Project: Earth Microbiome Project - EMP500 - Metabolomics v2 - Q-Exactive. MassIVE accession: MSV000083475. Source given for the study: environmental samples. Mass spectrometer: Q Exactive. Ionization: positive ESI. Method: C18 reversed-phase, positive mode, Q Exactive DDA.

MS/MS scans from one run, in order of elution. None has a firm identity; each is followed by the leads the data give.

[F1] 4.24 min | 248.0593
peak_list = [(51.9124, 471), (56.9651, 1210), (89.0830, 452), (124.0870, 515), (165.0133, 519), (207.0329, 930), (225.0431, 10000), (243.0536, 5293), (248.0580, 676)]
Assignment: Reads as siloxane background ion.

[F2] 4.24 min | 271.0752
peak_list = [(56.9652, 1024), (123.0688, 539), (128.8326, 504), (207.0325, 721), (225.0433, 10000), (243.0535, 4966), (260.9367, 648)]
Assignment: Reads as siloxane background ion.

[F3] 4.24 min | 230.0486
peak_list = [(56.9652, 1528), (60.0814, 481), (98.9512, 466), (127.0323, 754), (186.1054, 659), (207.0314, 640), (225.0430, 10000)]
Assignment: Reads as siloxane background ion.

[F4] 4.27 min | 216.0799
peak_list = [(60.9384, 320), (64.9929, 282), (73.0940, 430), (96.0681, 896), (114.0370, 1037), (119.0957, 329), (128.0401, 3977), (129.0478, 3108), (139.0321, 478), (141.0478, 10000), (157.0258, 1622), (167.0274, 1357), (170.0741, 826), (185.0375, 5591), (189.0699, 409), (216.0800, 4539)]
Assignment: Tentatively Ovothiol B, CNC(Cc1c(S)ncn1C)C(=O)O (C8H13N3O2S, [M+H]+). Likely class: Carboxylic acids and derivatives.
Possible structures for C8H13N3O2S [M+H]+ (probability): 0.56 Ovothiol B, CNC(Cc1c(S)ncn1C)C(=O)O | 0.44 something else
Peak assignments: 114.0370 C5H8NS+ | 129.0478 C5H9N2S+ (loss of C3H5NO2) | 139.0321 C6H7N2S+ (loss of C2H7NO2) | 141.0478 C6H9N2S+ (loss of C2H5NO2) | 167.0274 C7H7N2OS+ (loss of CH7NO) | 170.0741 C7H12N3S+ (loss of CH2O2) | 185.0375 C7H9N2O2S+ (loss of CH5N) | 189.0699 C7H13N2O2S+ (loss of HCN) | 216.0800 precursor

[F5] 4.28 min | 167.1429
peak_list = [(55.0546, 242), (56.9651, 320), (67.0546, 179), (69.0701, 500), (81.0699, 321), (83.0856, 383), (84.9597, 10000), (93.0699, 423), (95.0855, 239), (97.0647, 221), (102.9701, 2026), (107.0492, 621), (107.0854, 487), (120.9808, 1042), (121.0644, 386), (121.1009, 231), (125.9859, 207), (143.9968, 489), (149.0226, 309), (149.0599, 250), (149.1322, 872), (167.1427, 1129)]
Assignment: Ion formula C11H19O+; adduct and structure open. Some main peaks are unassigned, so the spectrum may be mixed.

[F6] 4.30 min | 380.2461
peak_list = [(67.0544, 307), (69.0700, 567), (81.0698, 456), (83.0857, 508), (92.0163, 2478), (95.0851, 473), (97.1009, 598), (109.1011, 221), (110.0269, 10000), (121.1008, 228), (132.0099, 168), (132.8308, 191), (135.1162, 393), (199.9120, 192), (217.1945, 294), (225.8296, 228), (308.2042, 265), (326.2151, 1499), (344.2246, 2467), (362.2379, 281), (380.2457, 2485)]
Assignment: Mass differences fit 2 H2O to 344.2246, 3 H2O to 326.2151. Tentative formulas, best first: C18H38NO5S+ 0.79. The first would be C18H37NO5S as [M+H]+. If C18H38NO5S+: peaks explained: 344.2246 C18H34NO3S+, 326.2151 C18H32NO2S+, 110.0269 C2H8NO2S+, 97.1009 C7H13+, 95.0851 C7H11+, 92.0163 C2H6NOS+, 83.0857 C6H11+, 81.0698 C6H9+, 69.0700 C5H9+.

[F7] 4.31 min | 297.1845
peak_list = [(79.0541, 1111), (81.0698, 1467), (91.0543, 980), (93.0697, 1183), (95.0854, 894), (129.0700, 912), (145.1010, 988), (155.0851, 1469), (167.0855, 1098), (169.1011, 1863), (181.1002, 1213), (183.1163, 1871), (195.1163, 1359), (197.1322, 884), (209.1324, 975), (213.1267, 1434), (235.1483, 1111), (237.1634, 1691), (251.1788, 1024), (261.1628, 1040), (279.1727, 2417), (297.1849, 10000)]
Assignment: Ion formula C20H25O2+; adduct and structure open.
Peak assignments: 79.0541 C6H7+ | 81.0698 C6H9+ | 91.0543 C7H7+ | 93.0697 C7H9+ | 95.0854 C7H11+ | 129.0700 C10H9+ | 145.1010 C11H13+ | 155.0851 C12H11+ | 167.0855 C13H11+ | 169.1011 C13H13+ | 181.1002 C14H13+ | 183.1163 C14H15+ | 195.1163 C15H15+ | 197.1322 C15H17+ | 209.1324 C16H17+ (loss of C4H8O2) | 213.1267 C15H17O+ (loss of C5H8O) | 235.1483 C18H19+ (loss of C2H6O2) | 237.1634 C18H21+ (loss of C2H4O2) | 251.1788 C19H23+ (loss of CH2O2) | 261.1628 C20H21+ (loss of 2 H2O) | 297.1849 precursor

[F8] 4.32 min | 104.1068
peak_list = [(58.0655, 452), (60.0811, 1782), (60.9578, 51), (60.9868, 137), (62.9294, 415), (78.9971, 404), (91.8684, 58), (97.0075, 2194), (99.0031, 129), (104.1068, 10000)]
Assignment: Ion formula C5H14NO+; adduct and structure open.

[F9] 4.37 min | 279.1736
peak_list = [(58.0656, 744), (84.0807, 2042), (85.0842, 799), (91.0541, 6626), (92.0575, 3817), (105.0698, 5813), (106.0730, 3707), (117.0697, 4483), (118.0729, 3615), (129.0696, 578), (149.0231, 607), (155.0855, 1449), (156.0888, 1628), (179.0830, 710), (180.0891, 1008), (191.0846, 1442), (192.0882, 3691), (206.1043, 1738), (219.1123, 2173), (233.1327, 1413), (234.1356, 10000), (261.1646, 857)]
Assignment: Mass differences fit C2H6O to 233.1327. Small ions: 155.0855 C12H11+, 129.0696 C10H9+, 117.0697 C9H9+, 105.0698 C8H9+, 91.0541 C7H7+, 84.0807 C5H10N+, 58.0656 C3H8N+. Possible markers: 91.0541 (benzyl or tropylium), 84.0807 (lysine or pipecolate immonium).

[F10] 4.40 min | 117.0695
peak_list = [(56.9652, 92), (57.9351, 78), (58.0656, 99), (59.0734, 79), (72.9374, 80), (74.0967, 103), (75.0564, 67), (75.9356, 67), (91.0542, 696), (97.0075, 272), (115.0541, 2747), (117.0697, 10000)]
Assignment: Ion formula C9H9+; adduct and structure open.

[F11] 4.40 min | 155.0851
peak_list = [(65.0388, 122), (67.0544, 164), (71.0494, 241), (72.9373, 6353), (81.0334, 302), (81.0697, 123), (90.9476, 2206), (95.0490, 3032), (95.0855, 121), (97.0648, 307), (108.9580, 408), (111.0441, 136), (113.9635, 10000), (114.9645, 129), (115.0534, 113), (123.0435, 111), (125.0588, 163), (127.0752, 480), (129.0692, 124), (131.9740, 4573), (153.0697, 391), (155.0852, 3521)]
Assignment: Ion formula C12H11+; adduct and structure open. May be an in-source fragment. Some main peaks are unassigned, so the spectrum may be mixed.

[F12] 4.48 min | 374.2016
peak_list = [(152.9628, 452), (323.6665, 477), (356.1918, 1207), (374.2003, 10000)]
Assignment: Tentative composition C20H30NaO5+. What was isolated is the M+1 isotope of that ion.

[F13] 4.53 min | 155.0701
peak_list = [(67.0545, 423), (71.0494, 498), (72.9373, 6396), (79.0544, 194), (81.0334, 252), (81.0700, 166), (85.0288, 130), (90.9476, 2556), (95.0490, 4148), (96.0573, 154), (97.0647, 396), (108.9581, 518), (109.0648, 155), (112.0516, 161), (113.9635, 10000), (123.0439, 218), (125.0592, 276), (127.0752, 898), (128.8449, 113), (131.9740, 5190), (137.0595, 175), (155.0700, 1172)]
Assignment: Ion formula C8H11O3+; adduct and structure open. Some main peaks are unassigned, so the spectrum may be mixed.

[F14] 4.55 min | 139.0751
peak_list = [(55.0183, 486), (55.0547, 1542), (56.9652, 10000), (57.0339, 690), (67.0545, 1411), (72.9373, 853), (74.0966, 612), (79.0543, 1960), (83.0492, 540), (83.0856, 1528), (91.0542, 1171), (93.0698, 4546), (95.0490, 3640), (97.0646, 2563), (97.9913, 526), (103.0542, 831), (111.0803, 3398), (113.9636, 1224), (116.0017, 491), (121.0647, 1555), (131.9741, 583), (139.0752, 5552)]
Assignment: Ion formula C8H11O2+; adduct and structure open.
Peak assignments: 55.0183 C3H3O+ (loss of C5H8O) | 55.0547 C4H7+ (loss of C4H4O2) | 57.0339 C3H5O+ (loss of C5H6O) | 67.0545 C5H7+ (loss of C3H4O2) | 79.0543 C6H7+ (loss of C2H4O2) | 83.0492 C5H7O+ (loss of C3H4O) | 83.0856 C6H11+ (loss of C2O2) | 91.0542 C7H7+ (loss of CH4O2) | 93.0698 C7H9+ (loss of CH2O2) | 95.0490 C6H7O+ (loss of C2H4O) | 97.0646 C6H9O+ (loss of C2H2O) | 103.0542 C8H7+ (loss of 2 H2O) | 111.0803 C7H11O+ (loss of CO) | 121.0647 C8H9O+ (loss of H2O) | 139.0752 precursor

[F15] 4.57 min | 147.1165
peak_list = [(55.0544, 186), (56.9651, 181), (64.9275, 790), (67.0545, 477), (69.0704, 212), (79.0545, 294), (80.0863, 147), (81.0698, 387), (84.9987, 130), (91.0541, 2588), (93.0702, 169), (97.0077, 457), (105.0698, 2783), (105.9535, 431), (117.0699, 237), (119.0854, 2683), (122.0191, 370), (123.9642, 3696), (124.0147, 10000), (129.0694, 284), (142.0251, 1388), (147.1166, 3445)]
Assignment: Ion formula C11H15+; adduct and structure open. This scan alone may not settle the call. Some main peaks are unassigned, so the spectrum may be mixed.

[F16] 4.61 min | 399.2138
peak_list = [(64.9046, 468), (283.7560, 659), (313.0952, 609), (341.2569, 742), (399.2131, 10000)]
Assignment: Tentative composition C22H32NaO5+. This scan alone may not settle the call.

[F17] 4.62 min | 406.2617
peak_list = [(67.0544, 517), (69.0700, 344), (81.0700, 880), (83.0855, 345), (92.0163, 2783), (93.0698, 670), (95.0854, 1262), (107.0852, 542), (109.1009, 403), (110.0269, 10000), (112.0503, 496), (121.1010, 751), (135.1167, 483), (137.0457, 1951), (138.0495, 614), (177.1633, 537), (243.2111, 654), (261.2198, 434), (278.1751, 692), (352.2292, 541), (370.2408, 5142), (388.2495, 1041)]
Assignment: Tentative composition C20H40NO5S+.
Peak assignments: 67.0544 C5H7+ | 81.0700 C6H9+ | 92.0163 C2H6NOS+ | 93.0698 C7H9+ | 95.0854 C7H11+ | 107.0852 C8H11+ | 109.1009 C8H13+ | 110.0269 C2H8NO2S+ | 121.1010 C9H13+ | 135.1167 C10H15+ | 177.1633 C13H21+ | 243.2111 C18H27+ | 352.2292 C20H34NO2S+ (loss of 3 H2O) | 370.2408 C20H36NO3S+ (loss of 2 H2O)

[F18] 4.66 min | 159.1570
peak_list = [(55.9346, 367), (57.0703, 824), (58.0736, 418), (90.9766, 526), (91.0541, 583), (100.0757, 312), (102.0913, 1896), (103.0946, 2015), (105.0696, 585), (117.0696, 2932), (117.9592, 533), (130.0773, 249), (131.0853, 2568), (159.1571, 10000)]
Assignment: Mass differences fit C4H8 to 103.0946.

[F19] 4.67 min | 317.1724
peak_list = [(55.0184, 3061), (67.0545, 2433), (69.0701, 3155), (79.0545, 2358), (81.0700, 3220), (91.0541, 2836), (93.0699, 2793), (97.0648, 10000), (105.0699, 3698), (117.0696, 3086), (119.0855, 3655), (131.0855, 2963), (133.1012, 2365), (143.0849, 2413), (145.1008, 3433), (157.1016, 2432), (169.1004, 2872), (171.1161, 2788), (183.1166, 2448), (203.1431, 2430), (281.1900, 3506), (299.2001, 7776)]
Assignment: Ion C17H26NaO4+, likely [M+Na]+ of C17H26O4; structure open. Another ion of the same compound would help confirm this.
Peak assignments: 55.0184 C3H3O+ | 67.0545 C5H7+ | 69.0701 C5H9+ | 79.0545 C6H7+ | 81.0700 C6H9+ | 91.0541 C7H7+ | 93.0699 C7H9+ | 97.0648 C6H9O+ | 105.0699 C8H9+ | 117.0696 C9H9+ | 119.0855 C9H11+ | 131.0855 C10H11+ | 133.1012 C10H13+ | 143.0849 C11H11+ | 145.1008 C11H13+ | 157.1016 C12H13+ | 169.1004 C13H13+ | 171.1161 C13H15+ | 183.1166 C14H15+ | 203.1431 C14H19O+

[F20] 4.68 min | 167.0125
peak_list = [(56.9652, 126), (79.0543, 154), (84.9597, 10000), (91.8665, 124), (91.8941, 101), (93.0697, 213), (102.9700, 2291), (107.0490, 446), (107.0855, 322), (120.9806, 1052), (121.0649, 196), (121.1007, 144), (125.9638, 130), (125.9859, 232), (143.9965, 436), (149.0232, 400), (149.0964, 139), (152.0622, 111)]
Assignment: Reads as inorganic or metal-containing ion.

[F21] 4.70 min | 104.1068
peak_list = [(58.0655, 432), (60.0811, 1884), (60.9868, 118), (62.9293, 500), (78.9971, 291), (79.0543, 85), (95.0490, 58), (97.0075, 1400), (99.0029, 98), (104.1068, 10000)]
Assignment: [M]+ of C5H14NO; a weak lead is Choline, C[N+](C)(C)CCO or something close to it. Likely class: Organonitrogen compounds.
Possible structures for C5H14NO [M]+ (probability): 0.46 Choline, C[N+](C)(C)CCO | 0.54 something else
Peak assignments: 58.0655 C3H8N+ (loss of C2H6O) | 60.0811 C3H10N+ (loss of C2H4O) | 104.1068 precursor

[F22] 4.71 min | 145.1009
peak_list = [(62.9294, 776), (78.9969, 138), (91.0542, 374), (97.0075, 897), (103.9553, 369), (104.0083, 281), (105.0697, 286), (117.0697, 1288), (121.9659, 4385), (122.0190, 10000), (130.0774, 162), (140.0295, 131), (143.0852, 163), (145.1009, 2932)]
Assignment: Ion formula C11H13+; adduct and structure open. This scan alone may not settle the call. Some main peaks are unassigned, so the spectrum may be mixed.
